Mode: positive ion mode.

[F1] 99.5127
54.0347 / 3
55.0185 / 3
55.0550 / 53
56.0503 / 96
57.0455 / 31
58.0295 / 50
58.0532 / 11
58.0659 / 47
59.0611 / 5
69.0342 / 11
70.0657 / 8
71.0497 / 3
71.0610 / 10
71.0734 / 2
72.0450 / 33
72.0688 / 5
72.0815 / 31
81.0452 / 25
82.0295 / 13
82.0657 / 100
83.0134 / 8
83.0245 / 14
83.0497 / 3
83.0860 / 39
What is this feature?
Formula: undetermined. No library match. Retention time: 9.4 min.

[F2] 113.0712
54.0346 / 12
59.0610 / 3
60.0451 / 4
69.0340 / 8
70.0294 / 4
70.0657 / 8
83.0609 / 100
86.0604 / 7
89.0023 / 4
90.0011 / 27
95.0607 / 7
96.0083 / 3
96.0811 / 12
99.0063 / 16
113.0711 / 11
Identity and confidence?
Ion formula probably C5H9N2O+. Estimated probability 0.66. Retention time: 9.4 min.
Peak formulas, by exact mass: 113.0711: C5H9N2O+ (precursor) | 95.0607: C5H7N2+ loss of H2O | 86.0604: C4H8NO+ loss of HCN | 83.0609: C4H7N2+ loss of CH2O | 70.0657: C4H8N+ loss of HNCO | 69.0340: C4H5O+ loss of CH4N2 | 54.0346: C3H4N+ loss of C2H5NO

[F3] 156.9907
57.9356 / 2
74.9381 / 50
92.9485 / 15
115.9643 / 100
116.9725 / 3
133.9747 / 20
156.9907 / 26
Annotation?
Likely inorganic or metal-containing ion. Estimated probability 0.80. Retention time: 9.3 min.

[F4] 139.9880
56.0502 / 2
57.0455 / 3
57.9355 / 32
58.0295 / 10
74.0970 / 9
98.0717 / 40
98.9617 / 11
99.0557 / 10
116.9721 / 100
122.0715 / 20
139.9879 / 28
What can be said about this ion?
Reads as nickel adduct ion (NiC4H6N2+). Estimated probability 0.60. Retention time: 9.5 min.

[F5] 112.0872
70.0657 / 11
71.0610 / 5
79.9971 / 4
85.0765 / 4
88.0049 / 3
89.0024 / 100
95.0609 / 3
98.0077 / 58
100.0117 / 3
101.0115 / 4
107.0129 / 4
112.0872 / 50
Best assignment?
C5H10N3+; most likely C5H9N3 as [M+H]+. No structure assigned. Much of the strong signal is not assigned to this ion. Retention time: 9.4 min.

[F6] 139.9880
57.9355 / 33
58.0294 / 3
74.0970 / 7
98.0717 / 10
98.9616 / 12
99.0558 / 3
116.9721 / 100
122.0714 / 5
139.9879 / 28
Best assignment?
Reads as nickel adduct ion (NiC4H6N2+). Estimated probability 0.60. Retention time: 9.3 min.

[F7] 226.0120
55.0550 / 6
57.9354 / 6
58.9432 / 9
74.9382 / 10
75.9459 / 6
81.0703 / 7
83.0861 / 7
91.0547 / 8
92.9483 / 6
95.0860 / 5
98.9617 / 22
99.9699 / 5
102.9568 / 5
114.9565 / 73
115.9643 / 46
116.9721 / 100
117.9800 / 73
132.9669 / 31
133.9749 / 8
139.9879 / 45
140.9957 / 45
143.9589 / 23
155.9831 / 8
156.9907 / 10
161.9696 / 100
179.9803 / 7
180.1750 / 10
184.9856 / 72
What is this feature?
Likely inorganic or metal-containing ion. Estimated probability 0.80. Retention time: 9.3 min.

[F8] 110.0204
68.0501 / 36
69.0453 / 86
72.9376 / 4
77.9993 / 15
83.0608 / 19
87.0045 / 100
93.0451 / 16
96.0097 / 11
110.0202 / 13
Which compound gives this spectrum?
Formula: undetermined. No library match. Retention time: 9.4 min.

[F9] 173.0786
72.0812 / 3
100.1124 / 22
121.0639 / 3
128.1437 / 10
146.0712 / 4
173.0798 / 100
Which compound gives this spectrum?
Formula: undetermined. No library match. Retention time: 9.3 min.

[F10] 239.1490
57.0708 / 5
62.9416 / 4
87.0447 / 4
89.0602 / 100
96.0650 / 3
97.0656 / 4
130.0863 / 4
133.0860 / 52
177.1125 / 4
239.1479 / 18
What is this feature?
Likely pentaethylene glycol, OCCOCCOCCOCCOCCO (C10H22O6, [M+H]+). Likely class: Organooxygen compounds. Estimated probability 0.89. Retention time: 9.3 min.
Peak formulas, by exact mass: 239.1479: C10H23O6+ (precursor) | 133.0860: C6H13O3+ from *CCOCCOCCO | 97.0656: C6H9O+ | 89.0602: C4H9O2+ from *CCOCCO | 57.0708: C4H9+
Structure candidates for C10H22O6 [M+H]+, most likely first: 89% pentaethylene glycol, OCCOCCOCCOCCOCCO | 11% not listed

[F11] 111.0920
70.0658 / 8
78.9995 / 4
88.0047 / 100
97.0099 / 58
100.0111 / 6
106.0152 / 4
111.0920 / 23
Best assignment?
Composition C6H11N2+; not identified further. This scan alone may not settle the call. Much of the strong signal is not assigned to this ion. Retention time: 9.4 min.

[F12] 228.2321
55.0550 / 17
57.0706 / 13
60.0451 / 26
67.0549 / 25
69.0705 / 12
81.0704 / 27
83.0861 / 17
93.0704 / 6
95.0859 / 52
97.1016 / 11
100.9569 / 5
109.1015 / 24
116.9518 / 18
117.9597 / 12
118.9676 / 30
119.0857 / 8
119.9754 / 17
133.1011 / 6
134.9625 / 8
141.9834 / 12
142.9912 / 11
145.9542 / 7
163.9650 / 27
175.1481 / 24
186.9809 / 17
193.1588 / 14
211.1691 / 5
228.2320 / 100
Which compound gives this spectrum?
Ion formula probably C14H30NO+. Estimated probability 0.78. Retention time: 9.4 min.
Peak formulas, by exact mass: 228.2320: C14H30NO+ (precursor) | 109.1015: C8H13+ | 97.1016: C7H13+ | 95.0859: C7H11+ | 93.0704: C7H9+ | 83.0861: C6H11+ | 81.0704: C6H9+ | 69.0705: C5H9+ | 67.0549: C5H7+ | 60.0451: C2H6NO+ | 57.0706: C4H9+ | 55.0550: C4H7+

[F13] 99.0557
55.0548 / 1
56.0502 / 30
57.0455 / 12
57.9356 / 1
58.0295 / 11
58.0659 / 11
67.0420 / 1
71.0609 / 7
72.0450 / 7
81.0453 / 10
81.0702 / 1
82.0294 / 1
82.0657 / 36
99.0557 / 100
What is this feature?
Composition C4H7N2O+; not identified further. Estimated probability 1.00. Retention time: 9.3 min.
Peak formulas, by exact mass: 99.0557: C4H7N2O+ (precursor) | 81.0453: C4H5N2+ loss of H2O | 72.0450: C3H6NO+ loss of HCN | 71.0609: C3H7N2+ loss of CO | 58.0295: C2H4NO+ loss of C2H3N | 57.0455: C2H5N2+ loss of C2H2O | 56.0502: C3H6N+ loss of HNCO

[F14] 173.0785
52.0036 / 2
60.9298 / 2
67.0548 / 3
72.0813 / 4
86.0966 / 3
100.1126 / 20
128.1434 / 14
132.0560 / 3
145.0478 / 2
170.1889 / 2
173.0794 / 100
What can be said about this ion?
Formula: undetermined. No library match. Retention time: 9.5 min.

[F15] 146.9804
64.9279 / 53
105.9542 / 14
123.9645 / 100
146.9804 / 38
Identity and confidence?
Likely inorganic or metal-containing ion. Estimated probability 0.80. Retention time: 9.3 min.

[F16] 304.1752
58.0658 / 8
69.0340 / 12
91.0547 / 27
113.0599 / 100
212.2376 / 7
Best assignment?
Likely C=C(C)C(=O)OCCOCCOCCOC(=O)C(=C)C (C14H22O6, [M+NH4]+). Likely class: Carboxylic acids and derivatives. Estimated probability 0.75. Retention time: 9.4 min.
Peak formulas, by exact mass: 113.0599: C6H9O2+ from *CCOC(=O)C(=C)C | 91.0547: C7H7+ | 69.0340: C4H5O+ from *C(=O)C(=C)C
Structure candidates for C14H22O6 [M+NH4]+, most likely first: 75% C=C(C)C(=O)OCCOCCOCCOC(=O)C(=C)C | 25% not listed

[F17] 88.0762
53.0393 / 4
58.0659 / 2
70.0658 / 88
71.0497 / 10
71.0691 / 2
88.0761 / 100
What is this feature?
C4H10NO+; most likely C4H9NO as [M+H]+. No structure assigned. Estimated probability 0.86. Retention time: 9.3 min.
Peak formulas, by exact mass: 88.0761: C4H10NO+ (precursor) | 71.0497: C4H7O+ loss of NH3 | 70.0658: C4H8N+ loss of H2O | 53.0393: C4H5+ loss of H2O + NH3
Structure candidates for C4H9NO [M+H]+, most likely first: 12% 3-aminobut-3-en-2-ol, C=C(N)C(C)O | 4% 1-aminobut-3-en-1-ol, C=CCC(N)O | 4% 2-methylazetidin-2-ol, CC1(O)CCN1 | 80% not listed

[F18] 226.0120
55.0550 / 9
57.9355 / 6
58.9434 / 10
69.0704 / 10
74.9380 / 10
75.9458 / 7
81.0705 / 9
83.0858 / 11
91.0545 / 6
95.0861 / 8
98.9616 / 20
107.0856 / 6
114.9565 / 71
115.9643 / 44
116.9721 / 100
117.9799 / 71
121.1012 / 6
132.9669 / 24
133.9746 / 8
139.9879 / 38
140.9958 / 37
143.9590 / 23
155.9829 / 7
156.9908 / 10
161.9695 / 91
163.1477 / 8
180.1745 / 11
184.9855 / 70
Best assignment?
Likely inorganic or metal-containing ion. Estimated probability 0.80. Retention time: 9.5 min.

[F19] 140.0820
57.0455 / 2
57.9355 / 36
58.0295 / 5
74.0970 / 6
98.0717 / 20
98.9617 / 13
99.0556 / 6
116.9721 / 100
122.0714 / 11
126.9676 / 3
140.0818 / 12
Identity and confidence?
C6H10N3O+; most likely C6H9N3O as [M+H]+. No structure assigned. Much of the strong signal is not assigned to this ion. Retention time: 9.4 min.

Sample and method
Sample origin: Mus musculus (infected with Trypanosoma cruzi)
Mass spectrometer: Q Exactive
Sample: health: acute Chagas disease; method: polar C18, positive mode, Q Exactive; latitude and longitude as deposited: 35.19 N, 97.44 W; treatment: vehicle; extract: methanol (100%); material: blood plasma
Project: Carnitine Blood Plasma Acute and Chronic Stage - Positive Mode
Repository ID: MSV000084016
